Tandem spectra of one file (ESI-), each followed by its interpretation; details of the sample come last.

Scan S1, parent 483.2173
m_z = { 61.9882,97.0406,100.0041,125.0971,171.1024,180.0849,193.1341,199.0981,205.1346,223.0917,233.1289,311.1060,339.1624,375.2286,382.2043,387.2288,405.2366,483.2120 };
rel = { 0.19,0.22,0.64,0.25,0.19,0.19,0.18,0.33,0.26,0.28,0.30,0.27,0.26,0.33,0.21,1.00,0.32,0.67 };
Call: Small ions: 171.1024 C9H15O3-, 125.0971 C8H13O-, 100.0041 C3H2NO3-, 97.0406 C4H5N2O-. No formula scored well. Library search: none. Collision energy 27.5.

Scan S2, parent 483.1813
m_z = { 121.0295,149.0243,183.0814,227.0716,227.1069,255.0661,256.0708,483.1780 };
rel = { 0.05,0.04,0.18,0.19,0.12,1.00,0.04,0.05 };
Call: Tentative composition C30H27O6-. Estimated probability 0.80. Collision energy 27.5.
Annotated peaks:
  m/z 121.0295 C7H5O2-
  m/z 149.0243 C8H5O3-
  m/z 183.0814 C13H11O-
  m/z 227.0716 C14H11O3-
  m/z 227.1069 C15H15O2-
  m/z 255.0661 C15H11O4-
  m/z 483.1780 C30H27O6- precursor

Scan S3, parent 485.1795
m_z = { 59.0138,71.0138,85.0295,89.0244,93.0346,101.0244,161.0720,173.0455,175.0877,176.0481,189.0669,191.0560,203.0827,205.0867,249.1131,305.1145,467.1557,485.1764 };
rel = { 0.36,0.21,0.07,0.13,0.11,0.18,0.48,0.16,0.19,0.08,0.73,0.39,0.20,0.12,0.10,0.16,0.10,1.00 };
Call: Small ions: 101.0244 C4H5O3-, 93.0346 C6H5O-, 89.0244 C3H5O3-, 85.0295 C4H5O2-, 71.0138 C3H3O2-, 59.0138 C2H3O2-. No formula scored well. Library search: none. Collision energy 27.5.

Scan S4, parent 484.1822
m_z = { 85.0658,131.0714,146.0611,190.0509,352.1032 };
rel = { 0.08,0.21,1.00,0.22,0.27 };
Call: Small ions: 131.0714 C6H11O3-, 85.0658 C5H9O-. No formula scored well. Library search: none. Collision energy 27.5.

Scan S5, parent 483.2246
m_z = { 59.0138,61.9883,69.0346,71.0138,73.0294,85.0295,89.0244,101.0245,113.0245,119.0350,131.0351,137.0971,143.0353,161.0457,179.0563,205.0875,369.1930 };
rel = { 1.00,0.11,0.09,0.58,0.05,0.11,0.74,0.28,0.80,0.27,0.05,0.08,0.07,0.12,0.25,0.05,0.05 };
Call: Tentative composition C24H35O10-. Estimated probability 0.64. Collision energy 27.5.
Annotated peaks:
  m/z 59.0138 C2H3O2-
  m/z 69.0346 C4H5O-
  m/z 71.0138 C3H3O2-
  m/z 73.0294 C3H5O2-
  m/z 85.0295 C4H5O2-
  m/z 89.0244 C3H5O3-
  m/z 101.0245 C4H5O3-
  m/z 113.0245 C5H5O3-
  m/z 119.0350 C4H7O4-
  m/z 131.0351 C5H7O4-
  m/z 137.0971 C9H13O-
  m/z 143.0353 C6H7O4-
  m/z 161.0457 C6H9O5-
  m/z 179.0563 C6H11O6-
  m/z 205.0875 C12H13O3-
  m/z 369.1930 C19H29O7- (C5H6O3 lost)

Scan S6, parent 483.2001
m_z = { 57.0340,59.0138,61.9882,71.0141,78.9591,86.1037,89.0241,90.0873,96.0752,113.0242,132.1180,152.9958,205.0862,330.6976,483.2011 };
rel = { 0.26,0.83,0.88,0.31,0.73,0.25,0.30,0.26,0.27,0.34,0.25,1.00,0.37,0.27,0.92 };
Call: Small ions: 113.0242 C5H5O3-, 89.0241 C3H5O3-, 71.0141 C3H3O2-, 59.0138 C2H3O2-. No formula scored well. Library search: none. Collision energy 27.5.

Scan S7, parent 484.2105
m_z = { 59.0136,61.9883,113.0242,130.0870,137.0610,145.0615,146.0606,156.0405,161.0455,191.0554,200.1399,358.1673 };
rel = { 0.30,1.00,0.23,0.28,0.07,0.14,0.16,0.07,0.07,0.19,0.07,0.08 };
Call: Small ions: 161.0455 C6H9O5-, 145.0615 C5H9N2O3-, 137.0610 C8H9O2-, 113.0242 C5H5O3-, 59.0136 C2H3O2-. No formula scored well. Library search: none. Collision energy 27.5.

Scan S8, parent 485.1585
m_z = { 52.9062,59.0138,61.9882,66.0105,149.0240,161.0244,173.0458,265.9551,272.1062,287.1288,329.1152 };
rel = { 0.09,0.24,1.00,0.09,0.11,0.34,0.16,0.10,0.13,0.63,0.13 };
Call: Small ions: 173.0458 C7H9O5-, 59.0138 C2H3O2-. No formula scored well. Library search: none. Collision energy 27.5.

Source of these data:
Study organism: Stemona japonica
Acquired on: Q Exactive
Dataset: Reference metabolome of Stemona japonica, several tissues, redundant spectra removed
